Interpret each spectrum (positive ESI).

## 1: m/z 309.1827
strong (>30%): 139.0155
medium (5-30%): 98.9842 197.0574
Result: Best ion formula, uncertain: C14H30O5P+. RT 10.0 min.
Assigned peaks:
  98.9842 H4O4P+
  139.0155 C3H8O4P+ loss of C11H22O
  197.0574 C6H14O5P+ loss of C8H16

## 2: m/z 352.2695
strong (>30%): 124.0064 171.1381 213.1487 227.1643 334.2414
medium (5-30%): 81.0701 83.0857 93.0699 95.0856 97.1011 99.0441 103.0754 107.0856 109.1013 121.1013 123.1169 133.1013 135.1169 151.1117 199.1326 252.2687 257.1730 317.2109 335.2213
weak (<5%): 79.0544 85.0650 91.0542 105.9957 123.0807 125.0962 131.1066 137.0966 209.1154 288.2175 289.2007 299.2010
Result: Best ion formula, uncertain: C17H38NO6+. This ion alone may not settle the call. Much of the strong signal is not assigned to this ion. RT 9.9 min.

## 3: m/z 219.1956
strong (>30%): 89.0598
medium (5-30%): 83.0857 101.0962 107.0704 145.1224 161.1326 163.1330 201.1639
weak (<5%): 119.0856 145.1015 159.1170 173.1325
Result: Tentatively 1-[2-(2-butoxyethoxy)ethoxy]butane, CCCCOCCOCCOCCCC or a related isomer (C12H26O3, [M+H]+). Likely class: Organooxygen compounds. RT 10.0 min.
Assigned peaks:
  83.0857 C6H11+ loss of C6H16O3
  101.0962 C6H13O+ loss of C6H14O2
  107.0704 C4H11O3+ loss of C8H16
  145.1224 C8H17O2+ loss of C4H10O
  163.1330 C8H19O3+ loss of C4H8

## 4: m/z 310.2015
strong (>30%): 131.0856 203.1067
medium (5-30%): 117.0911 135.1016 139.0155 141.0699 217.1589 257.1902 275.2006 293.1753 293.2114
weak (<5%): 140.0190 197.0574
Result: Likely formula C17H24O4 ([M+NH4]+, ion C17H28NO4+). Much of the strong signal is not assigned to this ion. RT 9.9 min.

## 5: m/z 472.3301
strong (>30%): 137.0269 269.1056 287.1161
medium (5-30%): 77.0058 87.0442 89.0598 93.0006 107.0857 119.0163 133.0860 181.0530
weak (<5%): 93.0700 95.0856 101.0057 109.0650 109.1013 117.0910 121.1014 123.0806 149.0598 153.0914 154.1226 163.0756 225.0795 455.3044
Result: By mass alone: 133.0860 C6H13O3+, 107.0857 C8H11+, 89.0598 C4H9O2+, 87.0442 C4H7O2+. No confident formula. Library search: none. RT 9.9 min.

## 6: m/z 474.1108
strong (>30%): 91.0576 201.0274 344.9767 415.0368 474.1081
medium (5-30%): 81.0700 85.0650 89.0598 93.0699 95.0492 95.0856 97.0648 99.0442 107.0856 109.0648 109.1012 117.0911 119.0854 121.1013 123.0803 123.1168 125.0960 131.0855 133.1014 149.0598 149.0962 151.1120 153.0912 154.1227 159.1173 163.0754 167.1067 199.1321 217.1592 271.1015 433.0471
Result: Mass differences fit C3H9N to 415.0368. By mass alone: 159.1173 C12H15+, 154.1227 C9H16NO+, 153.0912 C9H13O2+, 151.1120 C10H15O+, 149.0962 C10H13O+, 133.1014 C10H13+, 131.0855 C10H11+, 125.0960 C8H13O+, 123.1168 C9H15+, 123.0803 C8H11O+, 121.1013 C9H13+, 119.0854 C9H11+, 117.0911 C6H13O2+, 109.1012 C8H13+, 109.0648 C7H9O+, 107.0856 C8H11+, 99.0442 C5H7O2+, 97.0648 C6H9O+, 95.0856 C7H11+, 95.0492 C6H7O+, 93.0699 C7H9+, 89.0598 C4H9O2+, 85.0650 C5H9O+, 81.0700 C6H9+. No confident formula. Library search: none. RT 10.0 min.

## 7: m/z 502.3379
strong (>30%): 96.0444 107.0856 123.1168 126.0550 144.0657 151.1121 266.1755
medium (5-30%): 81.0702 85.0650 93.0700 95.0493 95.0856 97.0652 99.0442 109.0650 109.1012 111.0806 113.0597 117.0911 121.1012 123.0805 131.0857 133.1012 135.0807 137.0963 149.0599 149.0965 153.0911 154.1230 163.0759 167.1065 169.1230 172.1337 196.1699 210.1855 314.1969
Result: Likely formula C26H47NO8 ([M+H]+, ion C26H48NO8+). RT 9.9 min.
Assigned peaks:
  81.0702 C6H9+
  85.0650 C5H9O+
  93.0700 C7H9+
  95.0493 C6H7O+
  95.0856 C7H11+
  96.0444 C5H6NO+
  97.0652 C6H9O+
  99.0442 C5H7O2+
  107.0856 C8H11+
  109.0650 C7H9O+
  109.1012 C8H13+
  111.0806 C7H11O+
  113.0597 C6H9O2+
  117.0911 C6H13O2+
  121.1012 C9H13+
  123.0805 C8H11O+
  123.1168 C9H15+
  126.0550 C6H8NO2+
  131.0857 C10H11+
  133.1012 C10H13+
  135.0807 C9H11O+
  137.0963 C9H13O+
  144.0657 C6H10NO3+
  149.0599 C9H9O2+
  149.0965 C10H13O+
  151.1121 C10H15O+
  153.0911 C9H13O2+
  154.1230 C9H16NO+
  163.0759 C10H11O2+
  167.1065 C10H15O2+
  169.1230 C10H17O2+
  172.1337 C9H18NO2+
  196.1699 C12H22NO+
  210.1855 C13H24NO+
  266.1755 C15H24NO3+
  314.1969 C16H28NO5+ loss of C10H20O3

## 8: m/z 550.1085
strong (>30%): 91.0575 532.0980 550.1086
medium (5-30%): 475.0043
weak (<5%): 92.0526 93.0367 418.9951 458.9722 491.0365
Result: Mass differences fit H2O to 532.0980. Formula candidates: C17H28NO17S+, score 0.10. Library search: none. RT 9.9 min.

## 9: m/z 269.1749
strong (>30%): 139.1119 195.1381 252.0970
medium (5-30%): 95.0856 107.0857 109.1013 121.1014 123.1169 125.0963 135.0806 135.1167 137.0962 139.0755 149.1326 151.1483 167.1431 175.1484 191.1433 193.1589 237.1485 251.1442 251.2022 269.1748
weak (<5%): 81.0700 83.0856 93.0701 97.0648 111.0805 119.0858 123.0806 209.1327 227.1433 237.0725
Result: Likely formula C15H24O4 ([M+H]+, ion C15H25O4+). RT 9.9 min.
Assigned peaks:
  81.0700 C6H9+ loss of C9H16O4
  95.0856 C7H11+ loss of C8H14O4
  107.0857 C8H11+ loss of C7H14O4
  109.1013 C8H13+ loss of C7H12O4
  111.0805 C7H11O+ loss of C8H14O3
  121.1014 C9H13+ loss of C6H12O4
  123.1169 C9H15+ loss of C6H10O4
  125.0963 C8H13O+ loss of C7H12O3
  135.0806 C9H11O+ loss of C6H14O3
  135.1167 C10H15+ loss of C5H10O4
  137.0962 C9H13O+ loss of C6H12O3
  139.0755 C8H11O2+ loss of C7H14O2
  139.1119 C9H15O+ loss of C6H10O3
  149.1326 C11H17+ loss of C4H8O4
  151.1483 C11H19+ loss of C4H6O4
  167.1431 C11H19O+ loss of C4H6O3
  175.1484 C13H19+ loss of C2H6O4
  191.1433 C13H19O+ loss of C2H6O3
  193.1589 C13H21O+ loss of C2H4O3
  195.1381 C12H19O2+ loss of C3H6O2
  237.1485 C14H21O3+ loss of CH4O
  269.1748 C15H25O4+ precursor

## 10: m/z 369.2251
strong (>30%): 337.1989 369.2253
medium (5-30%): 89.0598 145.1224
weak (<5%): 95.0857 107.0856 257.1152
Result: Likely formula C18H34O6 ([M+Na]+, ion C18H34NaO6+). RT 10.0 min.
Assigned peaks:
  89.0598 C4H9O2+
  145.1224 C8H17O2+
  337.1989 C17H30NaO5+ loss of CH4O
  369.2253 C18H34NaO6+ precursor

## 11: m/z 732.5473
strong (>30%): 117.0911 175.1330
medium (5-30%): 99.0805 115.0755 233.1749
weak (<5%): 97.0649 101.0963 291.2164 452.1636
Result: Likely PPG (12), CC(O)COC(C)COC(C)COC(C)COC(C)COC(C)COC(C)COC(C)COC(C)COC(C)COC(C)COC(C)CO (C36H74O13, [M+NH4]+). Likely class: Organooxygen compounds. RT 10.0 min.
Assigned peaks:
  97.0649 C6H9O+
  99.0805 C6H11O+
  101.0963 C6H13O+
  115.0755 C6H11O2+
  117.0911 C6H13O2+
  175.1330 C9H19O3+
  233.1749 C12H25O4+
Candidates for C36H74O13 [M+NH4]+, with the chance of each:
  PPG (12), CC(O)COC(C)COC(C)COC(C)COC(C)COC(C)COC(C)COC(C)COC(C)COC(C)COC(C)COC(C)CO, p=0.89
  other, p=0.11

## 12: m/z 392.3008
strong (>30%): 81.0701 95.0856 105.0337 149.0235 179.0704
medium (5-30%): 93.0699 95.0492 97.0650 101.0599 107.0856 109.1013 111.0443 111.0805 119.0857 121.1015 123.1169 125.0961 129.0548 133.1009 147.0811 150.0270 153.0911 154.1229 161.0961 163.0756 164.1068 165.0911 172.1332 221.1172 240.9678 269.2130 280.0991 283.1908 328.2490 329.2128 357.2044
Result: Best ion formula, uncertain: C20H42NO6+. This scan alone may not settle the call. RT 10.0 min.
Assigned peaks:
  81.0701 C6H9+
  93.0699 C7H9+
  95.0492 C6H7O+
  95.0856 C7H11+
  97.0650 C6H9O+
  101.0599 C5H9O2+
  105.0337 C7H5O+
  107.0856 C8H11+
  109.1013 C8H13+
  111.0443 C6H7O2+
  111.0805 C7H11O+
  119.0857 C9H11+
  121.1015 C9H13+
  123.1169 C9H15+
  125.0961 C8H13O+
  129.0548 C6H9O3+
  133.1009 C10H13+
  147.0811 C10H11O+
  153.0911 C9H13O2+
  154.1229 C9H16NO+
  161.0961 C11H13O+
  163.0756 C10H11O2+
  164.1068 C10H14NO+
  165.0911 C10H13O2+
  172.1332 C9H18NO2+
  179.0704 C10H11O3+
  328.2490 C18H34NO4+ loss of C2H8O2

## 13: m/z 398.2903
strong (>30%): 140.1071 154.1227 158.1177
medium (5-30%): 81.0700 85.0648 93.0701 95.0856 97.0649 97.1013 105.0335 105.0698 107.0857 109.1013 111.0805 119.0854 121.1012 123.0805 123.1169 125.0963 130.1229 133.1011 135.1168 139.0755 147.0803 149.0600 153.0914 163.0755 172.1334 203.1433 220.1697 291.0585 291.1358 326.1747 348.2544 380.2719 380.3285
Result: Best ion formula, uncertain: C22H40NO5+. RT 10.0 min.
Assigned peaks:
  81.0700 C6H9+
  85.0648 C5H9O+
  93.0701 C7H9+
  95.0856 C7H11+
  97.0649 C6H9O+
  97.1013 C7H13+
  105.0335 C7H5O+
  105.0698 C8H9+
  107.0857 C8H11+
  109.1013 C8H13+
  111.0805 C7H11O+
  119.0854 C9H11+
  121.1012 C9H13+
  123.0805 C8H11O+
  123.1169 C9H15+
  125.0963 C8H13O+
  130.1229 C7H16NO+
  133.1011 C10H13+
  135.1168 C10H15+
  139.0755 C8H11O2+
  140.1071 C8H14NO+
  147.0803 C10H11O+
  149.0600 C9H9O2+
  153.0914 C9H13O2+
  154.1227 C9H16NO+
  158.1177 C8H16NO2+
  163.0755 C10H11O2+
  172.1334 C9H18NO2+
  203.1433 C14H19O+ loss of C8H21NO4
  220.1697 C14H22NO+ loss of C8H18O4
  348.2544 C21H34NO3+ loss of CH6O2

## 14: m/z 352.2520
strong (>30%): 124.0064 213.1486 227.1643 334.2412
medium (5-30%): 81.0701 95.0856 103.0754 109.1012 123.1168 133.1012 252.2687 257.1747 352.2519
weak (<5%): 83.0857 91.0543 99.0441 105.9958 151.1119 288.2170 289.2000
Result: Likely formula C17H37NO4S ([M+H]+, ion C17H38NO4S+). Much of the strong signal is not assigned to this ion. RT 9.9 min.

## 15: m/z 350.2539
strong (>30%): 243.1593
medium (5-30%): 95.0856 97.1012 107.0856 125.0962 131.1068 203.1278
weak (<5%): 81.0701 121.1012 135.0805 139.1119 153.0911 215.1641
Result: Likely formula C17H32O6 ([M+NH4]+, ion C17H36NO6+). Much of the strong signal is not assigned to this ion. RT 10.0 min.

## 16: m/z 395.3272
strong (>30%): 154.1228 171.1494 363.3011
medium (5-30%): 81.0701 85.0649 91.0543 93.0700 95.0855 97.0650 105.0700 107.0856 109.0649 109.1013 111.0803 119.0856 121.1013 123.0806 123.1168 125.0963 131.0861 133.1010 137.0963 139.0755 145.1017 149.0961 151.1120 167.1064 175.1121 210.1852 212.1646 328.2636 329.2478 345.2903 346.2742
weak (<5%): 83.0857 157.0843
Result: Likely formula C23H42N2O3 ([M+H]+, ion C23H43N2O3+). RT 9.9 min.
Assigned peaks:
  81.0701 C6H9+
  83.0857 C6H11+
  85.0649 C5H9O+
  91.0543 C7H7+
  93.0700 C7H9+
  95.0855 C7H11+
  97.0650 C6H9O+
  105.0700 C8H9+
  107.0856 C8H11+
  109.0649 C7H9O+
  109.1013 C8H13+
  111.0803 C7H11O+
  119.0856 C9H11+
  121.1013 C9H13+
  123.0806 C8H11O+
  123.1168 C9H15+
  125.0963 C8H13O+
  131.0861 C10H11+
  133.1010 C10H13+
  137.0963 C9H13O+
  139.0755 C8H11O2+
  145.1017 C11H13+
  149.0961 C10H13O+
  151.1120 C10H15O+
  154.1228 C9H16NO+
  167.1064 C10H15O2+
  171.1494 C9H19N2O+
  175.1121 C12H15O+
  210.1852 C13H24NO+ loss of C10H19NO2
  212.1646 C12H22NO2+ loss of C11H21NO
  328.2636 C22H34NO+ loss of CH9NO2
  345.2903 C22H37N2O+ loss of CH6O2
  346.2742 C22H36NO2+ loss of CH7NO
  363.3011 C22H39N2O2+ loss of CH4O

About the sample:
Source given for the study: environmental samples
Acquired on: Q Exactive
Study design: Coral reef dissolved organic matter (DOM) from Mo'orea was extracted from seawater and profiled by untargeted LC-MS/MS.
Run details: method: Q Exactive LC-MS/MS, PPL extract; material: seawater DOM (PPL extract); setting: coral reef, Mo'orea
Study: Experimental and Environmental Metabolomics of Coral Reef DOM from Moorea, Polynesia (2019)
